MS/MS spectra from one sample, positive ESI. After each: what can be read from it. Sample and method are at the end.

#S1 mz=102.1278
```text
(102.1282,100.0) [C6H16N+ precursor]
(74.0974,60.4) [C4H12N+ (C2H4 lost)]
(58.0650,49.2) [C3H8N+ (C3H8 lost)]
(95.9441,18.4)
(97.0112,10.4)
(60.9586,10.0)
(56.9643,8.8)
(55.0542,8.0) [C4H7+ (C2H9N lost)]
(59.0585,6.0)
(97.0307,4.8)
(59.9275,4.4)
(76.9329,4.4)
(71.9539,3.6)
(47.0205,3.2)
```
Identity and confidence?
[M+H]+ of C6H15N; best candidate, uncertain: Triethylamine, CCN(CC)CC. Class: Organonitrogen compounds. This scan alone may not settle the call. Eluted at 524 s.
Chance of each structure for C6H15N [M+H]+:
- Triethylamine, CCN(CC)CC 0.61
- something else 0.39

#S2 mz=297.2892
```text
(297.2893,100.0) [C18H37N2O+ precursor]
(239.2481,20.1) [C15H31N2+ (C3H6O lost)]
(200.1425,15.7)
(45.0446,14.5)
(172.1129,7.5)
(212.2362,6.9) [C14H30N+ (C4H7NO lost)]
(157.0879,3.9)
(160.1115,3.2)
(83.0849,3.2) [C6H11+]
(212.1422,2.9)
(81.0699,2.8) [C6H9+]
(55.0541,2.8) [C4H7+]
(186.1282,2.7)
(184.1128,2.7)
(109.1012,2.6) [C8H13+]
(240.2513,2.6)
(71.0497,2.2) [C4H7O+]
(95.0850,2.2) [C7H11+]
(253.2498,1.9)
(97.1030,1.9)
(148.1106,1.8)
(173.1220,1.8)
```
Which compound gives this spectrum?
Ion formula probably C18H37N2O+. This spectrum alone may not be enough to confirm it. Eluted at 524 s.

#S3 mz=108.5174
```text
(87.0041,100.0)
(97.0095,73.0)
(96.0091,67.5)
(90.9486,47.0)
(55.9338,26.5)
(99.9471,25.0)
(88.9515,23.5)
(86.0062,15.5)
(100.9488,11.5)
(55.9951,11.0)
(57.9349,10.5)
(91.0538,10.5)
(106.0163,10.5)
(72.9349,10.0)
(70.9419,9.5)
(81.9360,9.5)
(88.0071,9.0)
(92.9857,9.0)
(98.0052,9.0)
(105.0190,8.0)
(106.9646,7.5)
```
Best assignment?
Not annotated. Eluted at 525 s.

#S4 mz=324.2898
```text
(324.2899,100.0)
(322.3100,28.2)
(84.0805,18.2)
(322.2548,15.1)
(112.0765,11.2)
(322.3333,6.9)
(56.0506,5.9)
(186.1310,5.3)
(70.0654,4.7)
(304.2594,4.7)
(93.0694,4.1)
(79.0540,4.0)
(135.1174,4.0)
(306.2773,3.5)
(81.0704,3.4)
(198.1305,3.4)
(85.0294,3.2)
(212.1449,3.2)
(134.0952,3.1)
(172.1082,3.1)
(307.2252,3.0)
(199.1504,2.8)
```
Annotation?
Ion formula probably C20H38NO2+. Eluted at 525 s.

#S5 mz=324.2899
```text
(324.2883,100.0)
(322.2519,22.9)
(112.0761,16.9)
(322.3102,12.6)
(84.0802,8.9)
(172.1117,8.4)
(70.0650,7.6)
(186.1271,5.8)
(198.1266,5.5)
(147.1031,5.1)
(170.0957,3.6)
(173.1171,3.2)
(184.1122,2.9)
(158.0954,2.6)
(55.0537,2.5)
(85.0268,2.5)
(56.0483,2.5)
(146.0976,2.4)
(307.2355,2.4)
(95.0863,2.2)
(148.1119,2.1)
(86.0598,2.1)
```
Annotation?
Ion formula probably C20H38NO2+. This scan alone may not settle the call. Eluted at 527 s.

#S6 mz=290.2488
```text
(290.2475,100.0) [C19H32NO+ precursor]
(136.0756,79.5) [C8H10NO+]
(122.0596,39.6) [C7H8NO+]
(148.0759,23.5) [C9H10NO+]
(274.2538,17.8)
(150.0903,13.6)
(123.0680,12.6) [C7H9NO+•]
(137.0816,9.5)
(134.0603,7.8) [C8H8NO+]
(162.0914,6.4) [C10H12NO+]
(107.0715,6.0)
(161.0680,4.9)
(95.0867,4.7)
(146.0987,4.5)
(133.0876,4.3)
(102.0936,4.2)
(96.0900,3.6)
(163.0123,3.5)
(149.0819,3.2)
(105.0688,3.1)
(288.2254,2.9)
(161.1086,2.8)
```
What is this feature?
Likely formula C19H31NO ([M+H]+, ion C19H32NO+). Eluted at 529 s.

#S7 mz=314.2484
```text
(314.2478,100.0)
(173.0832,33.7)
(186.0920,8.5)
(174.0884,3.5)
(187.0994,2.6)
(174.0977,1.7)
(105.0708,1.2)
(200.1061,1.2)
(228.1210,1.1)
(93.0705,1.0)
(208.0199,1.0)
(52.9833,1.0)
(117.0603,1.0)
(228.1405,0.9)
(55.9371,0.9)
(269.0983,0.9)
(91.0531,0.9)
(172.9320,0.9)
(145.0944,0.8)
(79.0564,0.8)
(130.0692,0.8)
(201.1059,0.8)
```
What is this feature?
Tentative formulas, best first: C21H32NO+ (48% of fragment height). If right, neutral C21H31NO, [M+H]+. Eluted at 530 s.

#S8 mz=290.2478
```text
(290.2468,100.0) [C19H32NO+ precursor]
(136.0759,65.1) [C8H10NO+]
(122.0597,27.5) [C7H8NO+]
(148.0745,23.8)
(123.0677,16.2) [C7H9NO+•]
(137.0828,12.8) [C8H11NO+•]
(274.2533,11.9)
(150.0895,9.8)
(162.0916,7.1) [C10H12NO+]
(134.0587,5.1)
(149.0833,4.7)
(288.2303,4.4)
(94.0655,4.2) [C6H8N+]
(133.0875,4.0)
(132.0837,3.6)
(124.0386,3.3)
(146.0982,3.1)
(148.0605,3.1)
(274.2730,3.1)
(147.0646,2.8)
(160.1189,2.3)
(138.0869,2.1)
```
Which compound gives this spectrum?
Likely formula C19H31NO ([M+H]+, ion C19H32NO+). Eluted at 531 s.

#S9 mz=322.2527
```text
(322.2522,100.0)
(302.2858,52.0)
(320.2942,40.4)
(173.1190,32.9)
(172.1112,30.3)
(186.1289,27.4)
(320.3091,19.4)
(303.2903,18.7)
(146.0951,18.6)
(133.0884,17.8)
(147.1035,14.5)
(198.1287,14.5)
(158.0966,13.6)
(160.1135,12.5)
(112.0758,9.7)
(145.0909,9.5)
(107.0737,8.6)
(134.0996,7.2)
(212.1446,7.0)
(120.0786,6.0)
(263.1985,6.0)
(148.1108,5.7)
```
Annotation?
Fragments with one fitting formula: 172.1112 C12H14N+, 158.0966 C11H12N+, 112.0758 C6H10NO+. Eluted at 531 s.

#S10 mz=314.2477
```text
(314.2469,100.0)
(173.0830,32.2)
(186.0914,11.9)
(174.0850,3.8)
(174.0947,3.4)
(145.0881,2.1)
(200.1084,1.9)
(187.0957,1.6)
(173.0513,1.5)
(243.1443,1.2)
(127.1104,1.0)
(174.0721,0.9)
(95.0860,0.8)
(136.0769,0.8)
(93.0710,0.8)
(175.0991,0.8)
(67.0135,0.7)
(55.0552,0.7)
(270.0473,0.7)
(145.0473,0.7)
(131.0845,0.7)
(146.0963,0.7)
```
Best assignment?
Tentative formulas, best first: C21H32NO+ (43% of fragment height). If right, neutral C21H31NO, [M+H]+. Eluted at 531 s.

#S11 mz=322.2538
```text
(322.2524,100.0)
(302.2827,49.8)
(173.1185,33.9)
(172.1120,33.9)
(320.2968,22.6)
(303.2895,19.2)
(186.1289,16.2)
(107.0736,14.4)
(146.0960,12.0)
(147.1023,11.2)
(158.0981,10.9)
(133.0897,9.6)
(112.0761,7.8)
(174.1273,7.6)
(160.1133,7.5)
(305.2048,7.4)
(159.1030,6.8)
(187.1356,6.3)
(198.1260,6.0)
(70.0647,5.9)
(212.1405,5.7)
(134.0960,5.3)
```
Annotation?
Fragments with one fitting formula: 174.1273 C12H16N+, 172.1120 C12H14N+, 146.0960 C10H12N+, 134.0960 C9H12N+, 112.0761 C6H10NO+, 70.0647 C4H8N+. Eluted at 532 s.

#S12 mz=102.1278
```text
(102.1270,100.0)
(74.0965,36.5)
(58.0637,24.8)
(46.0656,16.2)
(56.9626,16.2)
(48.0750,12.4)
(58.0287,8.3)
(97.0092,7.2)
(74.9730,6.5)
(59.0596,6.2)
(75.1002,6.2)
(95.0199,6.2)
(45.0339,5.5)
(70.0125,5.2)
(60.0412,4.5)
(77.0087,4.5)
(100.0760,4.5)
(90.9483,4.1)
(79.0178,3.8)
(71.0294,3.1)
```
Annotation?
Ion formula C6H16N+; adduct and structure open. This scan alone may not settle the call. Eluted at 535 s.

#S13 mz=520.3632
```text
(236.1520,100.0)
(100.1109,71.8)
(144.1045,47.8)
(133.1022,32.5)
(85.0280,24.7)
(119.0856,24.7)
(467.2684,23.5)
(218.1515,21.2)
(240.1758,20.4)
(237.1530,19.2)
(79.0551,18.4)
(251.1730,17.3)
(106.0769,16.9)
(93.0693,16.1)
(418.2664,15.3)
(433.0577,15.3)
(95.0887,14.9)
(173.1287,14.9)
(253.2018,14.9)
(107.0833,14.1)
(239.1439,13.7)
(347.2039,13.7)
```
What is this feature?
Fragments with one fitting formula: 119.0856 C9H11+, 93.0693 C7H9+, 85.0280 C4H5O2+, 79.0551 C6H7+. Eluted at 537 s.

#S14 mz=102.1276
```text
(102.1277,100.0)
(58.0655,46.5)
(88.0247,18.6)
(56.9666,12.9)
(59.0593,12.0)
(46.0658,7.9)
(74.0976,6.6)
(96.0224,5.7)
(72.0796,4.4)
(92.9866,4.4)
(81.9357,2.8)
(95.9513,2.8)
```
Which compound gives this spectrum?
[M+H]+ of C6H15N; best candidate, uncertain: Triethylamine, CCN(CC)CC. Eluted at 537 s.

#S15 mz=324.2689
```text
(324.2685,100.0)
(186.1284,22.9) [C13H16N+]
(147.1048,14.7) [C10H13N+•]
(172.1123,11.5) [C12H14N+]
(198.1275,10.8) [C14H16N+]
(173.1181,8.4)
(174.1269,6.7) [C12H16N+]
(151.0397,6.3)
(170.0970,5.7) [C12H12N+]
(146.0952,5.7)
(158.0972,5.6) [C11H12N+]
(170.1012,5.5)
(212.1441,5.5) [C15H18N+]
(184.1109,5.4)
(160.1127,4.9) [C11H14N+]
(134.0980,4.5)
(226.1606,4.0)
(171.1033,3.5) [C12H13N+•]
(322.2545,3.2)
(199.1348,3.1) [C14H17N+•]
(165.0782,2.8)
(145.0874,2.8)
```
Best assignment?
Ion formula probably C23H34N+. Eluted at 541 s.

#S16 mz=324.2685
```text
(324.2682,100.0) [C23H34N+ precursor]
(186.1269,22.4) [C13H16N+]
(147.1029,14.2)
(172.1137,9.8)
(198.1274,7.9) [C14H16N+]
(173.1193,7.2) [C12H15N+•]
(158.0962,6.2) [C11H12N+]
(170.0981,5.1)
(146.0964,5.0) [C10H12N+]
(199.1340,4.8)
(226.1590,4.7) [C16H20N+ (C7H14 lost)]
(212.1423,4.5) [C15H18N+]
(148.1113,4.5) [C10H14N+]
(151.0383,4.3)
(174.1282,3.7) [C12H16N+]
(160.1112,3.5) [C11H14N+]
(184.1124,3.5) [C13H14N+]
(200.1467,2.8)
(187.1341,2.5)
(322.2501,2.4)
(134.1001,2.3)
(224.1425,2.0) [C16H18N+]
```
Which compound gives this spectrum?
Ion formula probably C23H34N+. Eluted at 542 s.

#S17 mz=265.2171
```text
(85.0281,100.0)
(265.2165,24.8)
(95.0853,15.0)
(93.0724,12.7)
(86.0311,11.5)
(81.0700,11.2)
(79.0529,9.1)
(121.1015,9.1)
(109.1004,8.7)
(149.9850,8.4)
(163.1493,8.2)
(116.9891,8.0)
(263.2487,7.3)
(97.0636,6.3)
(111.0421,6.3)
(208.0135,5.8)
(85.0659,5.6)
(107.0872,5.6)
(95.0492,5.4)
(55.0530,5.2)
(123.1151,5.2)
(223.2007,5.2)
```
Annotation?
Fragments with one fitting formula: 121.1015 C9H13+, 109.1004 C8H13+, 95.0853 C7H11+, 95.0492 C6H7O+, 85.0281 C4H5O2+, 81.0700 C6H9+. Tentative formulas, best first: C17H29O2+ (40% of fragment height). Eluted at 544 s.

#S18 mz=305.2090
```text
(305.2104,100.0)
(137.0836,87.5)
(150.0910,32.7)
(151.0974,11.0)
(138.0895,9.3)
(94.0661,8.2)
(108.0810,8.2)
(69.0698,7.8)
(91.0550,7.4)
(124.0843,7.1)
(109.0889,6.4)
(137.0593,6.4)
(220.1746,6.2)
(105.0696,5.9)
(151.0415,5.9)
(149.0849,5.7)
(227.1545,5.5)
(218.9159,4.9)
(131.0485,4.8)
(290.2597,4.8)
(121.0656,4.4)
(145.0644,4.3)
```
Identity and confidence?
Ion formula C17H30NaO3+; adduct and structure open. This ion alone may not settle the call. Some main peaks are unassigned, so the spectrum may be mixed. Eluted at 545 s.

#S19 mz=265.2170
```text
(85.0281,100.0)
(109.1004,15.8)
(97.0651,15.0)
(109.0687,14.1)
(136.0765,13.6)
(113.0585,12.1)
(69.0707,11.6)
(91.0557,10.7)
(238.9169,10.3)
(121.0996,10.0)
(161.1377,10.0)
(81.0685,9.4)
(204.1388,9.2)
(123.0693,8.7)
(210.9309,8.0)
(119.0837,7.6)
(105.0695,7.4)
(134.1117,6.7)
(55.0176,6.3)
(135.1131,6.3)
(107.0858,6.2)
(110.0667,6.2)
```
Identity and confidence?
Fragments with one fitting formula: 109.1004 C8H13+, 107.0858 C8H11+, 105.0695 C8H9+, 97.0651 C6H9O+, 85.0281 C4H5O2+, 69.0707 C5H9+, 55.0176 C3H3O+. Tentative formulas, best first: C17H29O2+ (38% of fragment height). Eluted at 545 s.

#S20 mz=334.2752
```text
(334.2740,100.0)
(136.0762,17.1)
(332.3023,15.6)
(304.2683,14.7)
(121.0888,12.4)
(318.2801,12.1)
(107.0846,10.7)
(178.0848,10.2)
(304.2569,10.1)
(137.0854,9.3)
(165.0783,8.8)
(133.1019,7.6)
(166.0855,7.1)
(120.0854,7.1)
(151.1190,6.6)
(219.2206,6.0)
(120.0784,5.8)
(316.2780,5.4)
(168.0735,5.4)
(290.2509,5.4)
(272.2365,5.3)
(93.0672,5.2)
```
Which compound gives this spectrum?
Ion formula C21H36NO2+; adduct and structure open. This scan alone may not settle the call. Eluted at 545 s.

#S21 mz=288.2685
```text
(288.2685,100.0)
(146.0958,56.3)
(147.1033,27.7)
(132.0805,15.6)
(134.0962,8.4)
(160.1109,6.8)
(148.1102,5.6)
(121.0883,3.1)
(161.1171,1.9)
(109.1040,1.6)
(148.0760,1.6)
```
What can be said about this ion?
Fragments with one fitting formula: 146.0958 C10H12N+, 134.0962 C9H12N+, 132.0805 C9H10N+. Eluted at 547 s.

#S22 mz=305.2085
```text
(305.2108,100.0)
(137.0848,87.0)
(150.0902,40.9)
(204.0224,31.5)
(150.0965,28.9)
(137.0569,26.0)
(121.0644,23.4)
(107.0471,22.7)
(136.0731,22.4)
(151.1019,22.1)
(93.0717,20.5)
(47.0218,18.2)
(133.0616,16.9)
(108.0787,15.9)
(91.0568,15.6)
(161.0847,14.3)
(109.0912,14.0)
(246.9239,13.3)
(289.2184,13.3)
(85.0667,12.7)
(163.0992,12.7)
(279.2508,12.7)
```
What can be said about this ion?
Ion formula C17H30NaO3+; adduct and structure open. This ion alone may not settle the call. Some main peaks are unassigned, so the spectrum may be mixed. Eluted at 547 s.

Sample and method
Organism: Dictyotales
Acquired on: UHPLC-ESI-MS qTof
Study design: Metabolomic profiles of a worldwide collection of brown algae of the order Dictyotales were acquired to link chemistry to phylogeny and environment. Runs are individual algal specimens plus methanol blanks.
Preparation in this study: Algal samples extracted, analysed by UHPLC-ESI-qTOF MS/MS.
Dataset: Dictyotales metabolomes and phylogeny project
